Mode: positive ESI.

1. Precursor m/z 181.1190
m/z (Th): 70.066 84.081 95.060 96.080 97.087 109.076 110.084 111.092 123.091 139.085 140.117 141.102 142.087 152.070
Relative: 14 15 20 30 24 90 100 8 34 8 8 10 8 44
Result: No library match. No confident formula. Low-mass fragments fit 123.091 C7H11N2+. Retention 0.2 min.

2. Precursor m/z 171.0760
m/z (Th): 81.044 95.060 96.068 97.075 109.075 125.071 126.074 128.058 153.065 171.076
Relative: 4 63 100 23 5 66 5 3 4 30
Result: [M+H]+ of C7H10N2O3; best candidate, uncertain: 1-methyl-5-imidazolelactic acid, Cn1cncc1CC(O)C(=O)O. Likely class: Azoles. Confidence 0.63. Retention 0.3 min.
Possible structures for C7H10N2O3 [M+H]+ (probability): 1-methyl-5-imidazolelactic acid, Cn1cncc1CC(O)C(=O)O (0.63) | 2-hydroxy-3-(1-methylimidazol-4-yl)propanoic acid, Cn1cnc(CC(O)C(=O)O)c1 (0.07) | something else (0.30)

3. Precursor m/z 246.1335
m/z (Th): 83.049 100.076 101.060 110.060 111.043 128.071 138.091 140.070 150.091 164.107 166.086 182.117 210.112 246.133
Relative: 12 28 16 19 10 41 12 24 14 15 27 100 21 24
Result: Tentative composition C11H20NO5+. Confidence 0.54. Retention 0.3 min.

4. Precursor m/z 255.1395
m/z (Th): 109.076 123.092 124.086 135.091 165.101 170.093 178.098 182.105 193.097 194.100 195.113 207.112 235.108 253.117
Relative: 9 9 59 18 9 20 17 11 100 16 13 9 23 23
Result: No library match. No confident formula. Low-mass fragments fit 109.076 C6H9N2+. Retention 0.4 min.

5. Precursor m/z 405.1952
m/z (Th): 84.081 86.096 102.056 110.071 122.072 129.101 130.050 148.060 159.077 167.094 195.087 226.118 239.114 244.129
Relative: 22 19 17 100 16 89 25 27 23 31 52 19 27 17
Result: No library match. No confident formula. Low-mass fragments fit 86.096 C5H12N+, 84.081 C5H10N+. Commonly read as 86.096 (leucine or isoleucine immonium), 84.081 (lysine or pipecolate immonium), though other structures fit. Retention 0.4 min.

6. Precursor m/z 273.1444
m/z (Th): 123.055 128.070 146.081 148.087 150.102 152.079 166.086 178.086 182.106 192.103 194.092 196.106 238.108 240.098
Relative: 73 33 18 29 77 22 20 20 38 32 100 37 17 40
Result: Ion C12H21N2O5+, likely [M+H]+ of C12H20N2O5; structure open. This scan alone may not settle the call. Confidence 0.86. Retention 0.4 min.
Possible structures for C12H20N2O5 [M+H]+ (probability): 4-[5-(3,4-dihydroxybutyl)pyrazin-2-yl]butane-1,2,3-triol, OCC(O)CCc1cnc(CC(O)C(O)CO)cn1 (0.15) | something else (0.85)

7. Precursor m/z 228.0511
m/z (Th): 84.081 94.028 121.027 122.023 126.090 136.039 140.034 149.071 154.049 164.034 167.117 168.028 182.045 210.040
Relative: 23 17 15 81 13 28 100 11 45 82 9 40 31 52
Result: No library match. Candidate ion formulas, none certain: C9H11ClN3O2+ (79% of fragment height); C8H11N3O3P+ (79% of fragment height). Top candidate: [M+H]+ of C9H10ClN3O2. Under C9H11ClN3O2+: fragments: 210.040 C9H9ClN3O+, 182.045 C8H9ClN3+, 136.039 C7H6NO2+, 122.023 C6H4NO2+. Losses from the precursor: H2O to 210.040, CH2O2 to 182.045. Retention 0.4 min.

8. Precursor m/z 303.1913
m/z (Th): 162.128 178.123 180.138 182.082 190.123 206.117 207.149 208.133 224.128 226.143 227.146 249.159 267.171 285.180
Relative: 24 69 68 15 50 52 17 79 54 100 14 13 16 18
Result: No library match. Candidate ion formulas, none certain: C14H27N2O5+ (79% of fragment height). Losses from the precursor: H2O to 285.180, 2 H2O to 267.171, 3 H2O to 249.159. Retention 0.5 min.

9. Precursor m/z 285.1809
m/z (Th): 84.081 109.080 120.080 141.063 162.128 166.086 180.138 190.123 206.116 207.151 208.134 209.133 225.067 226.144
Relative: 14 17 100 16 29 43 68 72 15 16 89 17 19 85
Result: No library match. No confident formula. Low-mass fragments fit 120.080 C8H10N+, 84.081 C5H10N+. Commonly read as 120.080 (phenylalanine immonium), though other structures fit. Retention 0.5 min.

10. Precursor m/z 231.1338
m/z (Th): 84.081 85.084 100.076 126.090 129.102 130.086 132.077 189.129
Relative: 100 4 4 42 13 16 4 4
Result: [M+H]+ of C10H18N2O4, probably N,N'-Diacetyl-lysine, CC(=O)NCCCCC(NC(C)=O)C(=O)O. Confidence 0.74. Retention 0.5 min.
Possible structures for C10H18N2O4 [M+H]+ (probability): N,N'-Diacetyl-lysine, CC(=O)NCCCCC(NC(C)=O)C(=O)O (0.74) | something else (0.26)

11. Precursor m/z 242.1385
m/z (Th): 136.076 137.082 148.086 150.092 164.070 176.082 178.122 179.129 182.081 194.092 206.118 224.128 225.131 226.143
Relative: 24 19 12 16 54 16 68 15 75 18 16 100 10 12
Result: Ion C12H20NO4+, likely [M+H]+ of C12H19NO4; structure open. Confidence 0.76. Retention 0.6 min.

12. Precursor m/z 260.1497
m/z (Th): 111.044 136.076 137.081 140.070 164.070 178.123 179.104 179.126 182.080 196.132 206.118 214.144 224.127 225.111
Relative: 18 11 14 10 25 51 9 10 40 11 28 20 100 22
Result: Peaks explained: 224.127 C12H18NO3+, 182.080 C9H12NO3+, 178.123 C11H16NO+, 164.070 C9H10NO2+. Tentative composition C12H22NO5+. Confidence 0.56. Retention 0.6 min.

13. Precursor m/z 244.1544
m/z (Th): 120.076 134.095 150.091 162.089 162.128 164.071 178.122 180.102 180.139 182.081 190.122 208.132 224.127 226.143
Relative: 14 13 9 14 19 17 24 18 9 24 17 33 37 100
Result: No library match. Candidate ion formulas, none certain: C12H22NO4+ (85% of fragment height). Top candidate: [M+H]+ of C12H21NO4. Losses from the precursor: H2O to 226.143, 2 H2O to 208.132, 3 H2O to 190.122. Retention 0.7 min.

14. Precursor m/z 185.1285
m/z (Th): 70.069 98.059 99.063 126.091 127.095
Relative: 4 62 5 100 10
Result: [M+H]+ of C9H16N2O2; best candidate, uncertain: N-[3-(2-oxopyrrolidin-1-yl)propyl]acetamide, CC(=O)NCCCN1CCCC1=O. Confidence 0.66. Retention 0.7 min.
Possible structures for C9H16N2O2 [M+H]+ (probability): N-[3-(2-oxopyrrolidin-1-yl)propyl]acetamide, CC(=O)NCCCN1CCCC1=O (0.66) | something else (0.34)

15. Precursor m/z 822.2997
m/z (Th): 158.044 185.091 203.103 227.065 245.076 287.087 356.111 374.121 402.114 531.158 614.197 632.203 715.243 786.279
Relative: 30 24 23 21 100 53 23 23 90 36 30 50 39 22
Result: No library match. No confident formula. Losses from the precursor: 2 H2O to 786.279. Retention 0.8 min.

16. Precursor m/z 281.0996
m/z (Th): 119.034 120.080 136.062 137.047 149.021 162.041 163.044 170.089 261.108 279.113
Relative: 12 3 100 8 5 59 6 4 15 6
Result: [M+H]+ of C10H12N6O4; best candidate, uncertain: 3-hydroxy-2-(7H-purin-6-ylcarbamoylamino)butanoic acid, CC(O)C(NC(=O)Nc1ncnc2nc[nH]c12)C(=O)O. Confidence 0.63. Retention 0.9 min.
Possible structures for C10H12N6O4 [M+H]+ (probability): 3-hydroxy-2-(7H-purin-6-ylcarbamoylamino)butanoic acid, CC(O)C(NC(=O)Nc1ncnc2nc[nH]c12)C(=O)O (0.63) | something else (0.37)

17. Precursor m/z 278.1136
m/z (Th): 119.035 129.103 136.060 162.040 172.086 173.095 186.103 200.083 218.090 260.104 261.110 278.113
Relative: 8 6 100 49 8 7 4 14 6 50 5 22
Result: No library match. No confident formula. Losses from the precursor: H2O to 260.104. Low-mass fragments fit 129.103 C6H13N2O+. Retention 0.9 min.

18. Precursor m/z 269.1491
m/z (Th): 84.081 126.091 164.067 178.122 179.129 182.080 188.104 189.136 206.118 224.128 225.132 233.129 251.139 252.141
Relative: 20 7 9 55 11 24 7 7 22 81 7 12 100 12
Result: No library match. Candidate ion formulas, none certain: C13H21N2O4+ (72% of fragment height). Top candidate: [M+H]+ of C13H20N2O4. Losses from the precursor: H2O to 251.139, 2 H2O to 233.129, CH3NO to 224.128. Low-mass fragments fit 84.081 C5H10N+. Commonly read as 84.081 (lysine or pipecolate immonium), though other structures fit. Retention 1.3 min.

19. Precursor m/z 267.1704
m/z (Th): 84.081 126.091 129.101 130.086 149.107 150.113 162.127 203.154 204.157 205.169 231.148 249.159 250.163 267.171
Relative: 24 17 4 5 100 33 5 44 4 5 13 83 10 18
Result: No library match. Candidate ion formulas, none certain: C14H23N2O3+ (91% of fragment height). Top candidate: [M+H]+ of C14H22N2O3. Losses from the precursor: H2O to 249.159, 2 H2O to 231.148, CH2O2 + H2O to 203.154. Low-mass fragments fit 84.081 C5H10N+. Commonly read as 84.081 (lysine or pipecolate immonium), though other structures fit. Retention 1.6 min.

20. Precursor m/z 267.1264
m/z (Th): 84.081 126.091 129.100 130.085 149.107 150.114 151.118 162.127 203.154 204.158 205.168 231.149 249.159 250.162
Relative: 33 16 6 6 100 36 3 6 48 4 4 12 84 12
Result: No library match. No confident formula. Losses from the precursor: HCl to 231.149. Low-mass fragments fit 84.081 C5H10N+. Commonly read as 84.081 (lysine or pipecolate immonium), though other structures fit. Retention 1.6 min.

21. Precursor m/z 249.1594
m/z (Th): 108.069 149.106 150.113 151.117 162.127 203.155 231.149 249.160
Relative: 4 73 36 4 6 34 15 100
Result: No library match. No confident formula. Losses from the precursor: H2O to 231.149, CH2O2 to 203.155. Retention 2.3 min.

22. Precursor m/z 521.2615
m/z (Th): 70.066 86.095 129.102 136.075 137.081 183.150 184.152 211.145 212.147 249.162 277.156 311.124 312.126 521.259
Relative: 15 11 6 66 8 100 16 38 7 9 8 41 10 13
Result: Peaks explained: 211.145 C16H19+, 136.075 C8H10NO+, 70.066 C4H8N+. Ion C25H37N4O8+, likely [M+H]+ of C25H36N4O8; structure open. Confidence 0.99. Retention 2.9 min.
Possible structures for C25H36N4O8 [M+H]+ (probability): CCC(C)C(NC(=O)C1CCCN1)C(=O)NC(Cc1ccc(O)cc1)C(=O)NC(CCC(=O)O)C(=O)O (in silico) (0.15) | CC(C)CC(NC(=O)C1CCCN1)C(=O)NC(Cc1ccc(O)cc1)C(=O)NC(CCC(=O)O)C(=O)O (in silico) (0.09) | something else (0.76)

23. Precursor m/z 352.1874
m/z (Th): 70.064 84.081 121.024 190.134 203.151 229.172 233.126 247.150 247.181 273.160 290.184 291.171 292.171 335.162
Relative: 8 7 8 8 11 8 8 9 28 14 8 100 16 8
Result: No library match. Candidate ion formulas, none certain: C14H30N3O5S+ (100% of fragment height). Top candidate: [M+H]+ of C14H29N3O5S. Under C14H30N3O5S+: peaks explained: 291.171 C13H27N2O3S+, 273.160 C13H25N2O2S+, 247.181 C12H27N2OS+, 203.151 C13H19N2+, 121.024 C2H5N2O4+, 70.064 C4H8N+. Retention 2.9 min.

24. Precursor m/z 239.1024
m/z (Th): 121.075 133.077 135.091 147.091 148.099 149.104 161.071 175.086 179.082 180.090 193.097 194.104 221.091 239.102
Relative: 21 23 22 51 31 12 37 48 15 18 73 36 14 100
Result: Ion C11H15N2O4+, likely [M+H]+ of C11H14N2O4; structure open. Confidence 0.82. Retention 3.0 min.
Possible structures for C11H14N2O4 [M+H]+ (probability): O=C(O)CCCc1cnc(CCC(=O)O)cn1 (in silico) (0.06) | 3-[5-(2-carboxyethyl)-6-methylpyrazin-2-yl]propanoic acid, Cc1nc(CCC(=O)O)cnc1CCC(=O)O (0.04) | something else (0.90)

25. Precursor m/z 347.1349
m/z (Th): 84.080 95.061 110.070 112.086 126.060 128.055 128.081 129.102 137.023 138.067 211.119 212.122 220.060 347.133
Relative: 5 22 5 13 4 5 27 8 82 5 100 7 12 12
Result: Fragments: 137.023 C7H5O3+, 128.081 C5H10N3O+, 95.061 C5H7N2+. Ion C16H19N4O5+, likely [M+H]+ of C16H18N4O5; structure open. Confidence 0.89. Retention 3.0 min.
Possible structures for C16H18N4O5 [M+H]+ (probability): CC1OC(c2cccc(O)c2O)=NC1C(=O)N(O)CCc1c[nH]cn1 (0.30) | OPV, CC1ON(CCc2cnc[nH]2)C(=O)C1NC(=O)c1cccc(O)c1O (0.23) | something else (0.47)

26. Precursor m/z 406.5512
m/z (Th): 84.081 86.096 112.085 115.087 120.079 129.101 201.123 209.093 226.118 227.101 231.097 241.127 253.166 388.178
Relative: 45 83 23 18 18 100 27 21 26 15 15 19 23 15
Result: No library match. No confident formula. Low-mass fragments fit 115.087 C5H11N2O+, 86.096 C5H12N+, 84.081 C5H10N+. Commonly read as 86.096 (leucine or isoleucine immonium), 84.081 (lysine or pipecolate immonium), though other structures fit. Retention 3.1 min.

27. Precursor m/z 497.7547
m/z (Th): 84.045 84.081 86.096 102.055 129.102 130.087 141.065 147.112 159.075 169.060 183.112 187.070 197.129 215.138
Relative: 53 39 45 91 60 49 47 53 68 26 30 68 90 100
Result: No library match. No confident formula. Low-mass fragments fit 130.087 C6H12NO2+, 102.055 C4H8NO2+, 86.096 C5H12N+, 84.081 C5H10N+, 84.045 C4H6NO+. Commonly read as 86.096 (leucine or isoleucine immonium), 84.081 (lysine or pipecolate immonium), 84.045 (glutamate or glutamine fragment), though other structures fit. Retention 3.2 min.

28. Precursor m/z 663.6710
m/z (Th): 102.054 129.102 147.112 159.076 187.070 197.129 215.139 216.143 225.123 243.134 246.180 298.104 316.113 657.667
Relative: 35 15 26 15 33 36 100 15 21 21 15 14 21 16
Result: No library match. Candidate ion formulas, none certain: C43H87N2O2+ (48% of fragment height). Low-mass fragments fit 129.102 C6H13N2O+, 102.054 C4H8NO2+. Retention 3.2 min.

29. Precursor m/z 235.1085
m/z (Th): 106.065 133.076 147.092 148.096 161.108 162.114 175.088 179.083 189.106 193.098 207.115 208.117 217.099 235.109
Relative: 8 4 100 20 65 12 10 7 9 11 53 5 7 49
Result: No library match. Candidate ion formulas, none certain: C9H19N2O3S+ (90% of fragment height); C10H20O4P+ (69% of fragment height). Top candidate: [M+H]+ of C9H18N2O3S. Losses from the precursor: CO to 207.115, C2H2O to 193.098, C2H2O3 to 161.108. Low-mass fragments fit 106.065 C7H8N+. Retention 3.2 min.

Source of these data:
Source given for the study: food metagenome
MS platform: maXis
Extract: ethanol
Method: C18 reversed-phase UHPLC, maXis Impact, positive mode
Material: turkey
Study: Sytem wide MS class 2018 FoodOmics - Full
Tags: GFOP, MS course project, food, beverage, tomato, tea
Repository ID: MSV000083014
